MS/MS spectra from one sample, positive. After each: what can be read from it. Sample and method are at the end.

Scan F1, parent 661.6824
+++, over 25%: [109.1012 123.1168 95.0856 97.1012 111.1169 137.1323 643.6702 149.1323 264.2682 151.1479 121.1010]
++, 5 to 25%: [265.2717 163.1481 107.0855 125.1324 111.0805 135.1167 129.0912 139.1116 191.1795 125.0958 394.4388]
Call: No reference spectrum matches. Ranked ion formulas (unconfirmed): C45H89O2+ (86% of fragment height). If right, neutral C45H88O2, [M+H]+. Assuming C45H89O2+: peaks explained: 191.1795 C14H23+, 163.1481 C12H19+, 151.1479 C11H19+, 149.1323 C11H17+, 139.1116 C9H15O+, 137.1323 C10H17+, 135.1167 C10H15+, 129.0912 C7H13O2+, 125.1324 C9H17+, 125.0958 C8H13O+, 123.1168 C9H15+, 121.1010 C9H13+, 111.1169 C8H15+, 111.0805 C7H11O+, 109.1012 C8H13+, 107.0855 C8H11+, 97.1012 C7H13+, 95.0856 C7H11+. Neutral losses: H2O to 643.6702. Observed at 4084 s.

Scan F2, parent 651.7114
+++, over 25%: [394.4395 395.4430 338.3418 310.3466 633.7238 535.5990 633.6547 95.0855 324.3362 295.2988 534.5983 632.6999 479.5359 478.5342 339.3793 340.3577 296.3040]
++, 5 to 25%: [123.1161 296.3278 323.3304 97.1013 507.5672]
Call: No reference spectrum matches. No confident formula. By mass alone: 97.1013 C7H13+, 95.0855 C7H11+. Observed at 4110 s.

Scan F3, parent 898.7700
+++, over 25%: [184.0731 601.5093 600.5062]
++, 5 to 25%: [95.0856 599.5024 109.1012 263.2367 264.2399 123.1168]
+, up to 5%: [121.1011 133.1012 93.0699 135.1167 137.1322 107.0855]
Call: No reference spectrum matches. No confident formula. By mass alone: 123.1168 C9H15+, 109.1012 C8H13+, 95.0856 C7H11+. Observed at 4133 s.

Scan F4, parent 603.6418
+++, over 25%: [603.6438 [C42H83O+ precursor] 109.1012 [C8H13+] 123.1168 [C9H15+] 95.0856 [C7H11+] 97.1012 [C7H13+]]
++, 5 to 25%: [137.1323 [C10H17+] 111.1168 [C8H15+] 151.1479 [C11H19+] 165.1635 [C12H21+] 125.1323 [C9H17+] 99.0804 [C6H11O+] 141.1272 [C9H17O+] 121.1011 [C9H13+] 183.1745 [C12H23O+] 179.1791 [C13H23+] 267.2683 [C18H35O+] 295.2990 [C20H39O+] 379.3930 [C26H51O+] 253.2521 [C17H33O+] 211.2050 [C14H27O+] 113.0961 [C7H13O+] 505.5327 [C35H69O+]]
Call: Tentative composition C42H83O+. Observed at 4138 s.

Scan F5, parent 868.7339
+++, over 25%: [549.6216 851.8073]
++, 5 to 25%: [597.6053 595.6069 [C42H77N+•] 569.5614 [C40H73O+] 623.6255 547.6556 285.2858 603.7284]
+, up to 5%: [521.5953 833.9907 267.2378]
Call: Tentative composition C55H98NO6+. A better scan would help confirm this. Observed at 4114 s.

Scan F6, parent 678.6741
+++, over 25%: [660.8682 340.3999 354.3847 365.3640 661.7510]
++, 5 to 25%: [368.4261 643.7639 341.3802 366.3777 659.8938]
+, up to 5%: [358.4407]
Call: Tentative composition C44H88NO3+. A better scan would help confirm this. Observed at 4119 s.

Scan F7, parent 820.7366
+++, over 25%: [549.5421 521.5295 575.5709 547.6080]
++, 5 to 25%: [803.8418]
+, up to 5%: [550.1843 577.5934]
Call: Tentative composition C51H98NO6+. A better scan would help confirm this. Observed at 4153 s.

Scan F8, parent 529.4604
+++, over 25%: [235.1690 [C15H23O2+] 219.1740 [C15H23O+] 487.4503 [C33H59O2+] 529.4614 [C35H61O3+ precursor]]
++, 5 to 25%: [233.1898 [C16H25O+] 149.0596 [C9H9O2+] 107.0492 [C7H7O+] 259.1691 [C17H23O2+] 163.1116 [C11H15O+] 161.0960 [C11H13O+] 217.1584 [C15H21O+] 231.1742 [C16H23O+] 201.1271 [C14H17O+]]
+, up to 5%: [183.1166 97.1012 203.1066]
Call: Tentative composition C35H61O3+. Observed at 4147 s.
Structure candidates for C35H60O3 [M+H]+, most likely first: CCCCCCCCCCCCCCCCCCOC(=O)C=Cc1cc(C(C)(C)C)c(O)c(C(C)(C)C)c1: 0.12; not listed: 0.88

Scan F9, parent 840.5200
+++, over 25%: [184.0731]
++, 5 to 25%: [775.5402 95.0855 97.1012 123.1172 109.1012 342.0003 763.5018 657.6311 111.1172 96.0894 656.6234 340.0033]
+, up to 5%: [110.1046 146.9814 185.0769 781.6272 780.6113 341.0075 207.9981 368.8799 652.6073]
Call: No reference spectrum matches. No confident formula. By mass alone: 123.1172 C9H15+, 111.1172 C8H15+, 109.1012 C8H13+, 97.1012 C7H13+, 95.0855 C7H11+. Observed at 4098 s.

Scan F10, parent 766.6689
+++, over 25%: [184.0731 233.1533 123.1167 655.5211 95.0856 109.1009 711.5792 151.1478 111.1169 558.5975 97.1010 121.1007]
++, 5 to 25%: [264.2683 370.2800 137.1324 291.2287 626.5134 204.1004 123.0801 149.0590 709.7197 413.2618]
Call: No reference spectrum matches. No confident formula. By mass alone: 151.1478 C11H19+, 137.1324 C10H17+, 123.1167 C9H15+, 121.1007 C9H13+, 111.1169 C8H15+, 109.1009 C8H13+, 97.1010 C7H13+, 95.0856 C7H11+. Observed at 4065 s.

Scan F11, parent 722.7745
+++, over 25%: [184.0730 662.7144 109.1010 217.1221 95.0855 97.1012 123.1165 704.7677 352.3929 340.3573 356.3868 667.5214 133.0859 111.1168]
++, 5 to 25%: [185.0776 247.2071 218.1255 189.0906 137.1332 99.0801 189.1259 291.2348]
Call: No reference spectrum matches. No confident formula. By mass alone: 137.1332 C10H17+, 123.1165 C9H15+, 111.1168 C8H15+, 109.1010 C8H13+, 97.1012 C7H13+, 95.0855 C7H11+. Observed at 4155 s.

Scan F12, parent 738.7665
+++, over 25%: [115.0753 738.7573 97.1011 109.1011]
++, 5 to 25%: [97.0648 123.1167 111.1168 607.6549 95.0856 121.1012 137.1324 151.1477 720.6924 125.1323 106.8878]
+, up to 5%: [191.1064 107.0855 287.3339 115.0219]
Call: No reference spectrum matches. Ranked ion formulas (unconfirmed): C48H100NO3+ (77% of fragment height). By mass alone: 151.1477 C11H19+, 137.1324 C10H17+, 125.1323 C9H17+, 123.1167 C9H15+, 121.1012 C9H13+, 111.1168 C8H15+, 109.1011 C8H13+, 97.1011 C7H13+, 95.0856 C7H11+. Observed at 4143 s.

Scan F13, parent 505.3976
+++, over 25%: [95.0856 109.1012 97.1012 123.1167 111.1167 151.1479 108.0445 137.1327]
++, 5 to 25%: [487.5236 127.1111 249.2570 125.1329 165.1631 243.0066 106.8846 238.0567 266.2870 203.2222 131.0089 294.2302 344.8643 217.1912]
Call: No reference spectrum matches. Ranked ion formulas (unconfirmed): C30H53N2O4+ (83% of fragment height). By mass alone: 151.1479 C11H19+, 137.1327 C10H17+, 125.1329 C9H17+, 123.1167 C9H15+, 111.1167 C8H15+, 109.1012 C8H13+, 97.1012 C7H13+, 95.0856 C7H11+. Observed at 4104 s.

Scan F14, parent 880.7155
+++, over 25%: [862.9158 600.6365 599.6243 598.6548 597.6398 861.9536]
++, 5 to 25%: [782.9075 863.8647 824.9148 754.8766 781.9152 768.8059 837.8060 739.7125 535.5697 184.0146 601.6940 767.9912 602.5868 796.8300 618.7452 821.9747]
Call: Ion formula C52H99NO7P+; adduct and structure open. A better scan would help confirm this. Observed at 4133 s.

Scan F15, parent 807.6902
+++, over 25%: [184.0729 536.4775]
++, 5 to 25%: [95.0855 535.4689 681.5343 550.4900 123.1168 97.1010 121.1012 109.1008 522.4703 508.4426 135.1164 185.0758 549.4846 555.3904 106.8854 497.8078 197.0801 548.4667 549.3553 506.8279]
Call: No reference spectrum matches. No confident formula. By mass alone: 135.1164 C10H15+, 123.1168 C9H15+, 121.1012 C9H13+, 109.1008 C8H13+, 97.1010 C7H13+, 95.0855 C7H11+. Observed at 4143 s.

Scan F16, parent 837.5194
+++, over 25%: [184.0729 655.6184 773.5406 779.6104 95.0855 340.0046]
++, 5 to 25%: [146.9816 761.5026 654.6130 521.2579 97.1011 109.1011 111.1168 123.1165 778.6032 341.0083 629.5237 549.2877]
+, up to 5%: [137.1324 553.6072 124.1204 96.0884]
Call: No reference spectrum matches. No confident formula. By mass alone: 123.1165 C9H15+, 111.1168 C8H15+, 109.1011 C8H13+, 97.1011 C7H13+, 95.0855 C7H11+. Observed at 4088 s.

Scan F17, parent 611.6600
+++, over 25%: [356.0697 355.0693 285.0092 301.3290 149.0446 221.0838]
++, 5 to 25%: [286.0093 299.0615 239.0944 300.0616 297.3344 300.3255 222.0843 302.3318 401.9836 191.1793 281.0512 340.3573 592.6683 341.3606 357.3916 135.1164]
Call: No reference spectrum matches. No confident formula. By mass alone: 135.1164 C10H15+. Observed at 4072 s.

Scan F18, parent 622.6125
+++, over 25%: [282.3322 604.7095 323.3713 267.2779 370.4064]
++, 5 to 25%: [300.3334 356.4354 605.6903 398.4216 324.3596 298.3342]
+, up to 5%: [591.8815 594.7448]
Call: Tentative composition C40H80NO3+. A better scan would help confirm this. Observed at 4108 s.

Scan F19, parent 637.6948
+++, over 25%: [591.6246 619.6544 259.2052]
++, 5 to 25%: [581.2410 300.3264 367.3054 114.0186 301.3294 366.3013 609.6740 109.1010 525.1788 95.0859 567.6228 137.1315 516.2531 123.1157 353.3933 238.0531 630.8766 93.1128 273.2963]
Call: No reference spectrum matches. No confident formula. By mass alone: 114.0186 C4H4NO3+, 109.1010 C8H13+, 95.0859 C7H11+. Observed at 4103 s.

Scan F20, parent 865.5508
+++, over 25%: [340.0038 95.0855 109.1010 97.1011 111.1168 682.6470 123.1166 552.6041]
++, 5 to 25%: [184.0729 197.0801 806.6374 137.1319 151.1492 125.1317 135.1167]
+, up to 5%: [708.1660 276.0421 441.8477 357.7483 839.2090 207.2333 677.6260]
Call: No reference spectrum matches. No confident formula. By mass alone: 151.1492 C11H19+, 137.1319 C10H17+, 135.1167 C10H15+, 125.1317 C9H17+, 123.1166 C9H15+, 111.1168 C8H15+, 109.1010 C8H13+, 97.1011 C7H13+, 95.0855 C7H11+. Observed at 4153 s.

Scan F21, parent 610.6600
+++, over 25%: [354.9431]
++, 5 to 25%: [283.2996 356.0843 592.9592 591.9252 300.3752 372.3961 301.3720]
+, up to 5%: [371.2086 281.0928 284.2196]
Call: Likely siloxane background ion. A better scan would help confirm this. Observed at 4095 s.

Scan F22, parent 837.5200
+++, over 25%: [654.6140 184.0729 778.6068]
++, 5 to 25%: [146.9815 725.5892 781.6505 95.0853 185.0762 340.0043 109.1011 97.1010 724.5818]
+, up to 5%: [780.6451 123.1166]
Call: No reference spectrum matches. No confident formula. By mass alone: 109.1011 C8H13+, 97.1010 C7H13+, 95.0853 C7H11+. Observed at 4140 s.

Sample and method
Organism or sample type: Homo sapiens
MS platform: LTQ Orbitrap Velos
Preparation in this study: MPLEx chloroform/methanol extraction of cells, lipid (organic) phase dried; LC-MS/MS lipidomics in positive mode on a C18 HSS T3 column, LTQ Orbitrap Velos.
Treatment: mock infection (control)
Material: primary lung fibroblasts
Method: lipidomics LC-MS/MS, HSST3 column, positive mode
Time: 36 h
Title: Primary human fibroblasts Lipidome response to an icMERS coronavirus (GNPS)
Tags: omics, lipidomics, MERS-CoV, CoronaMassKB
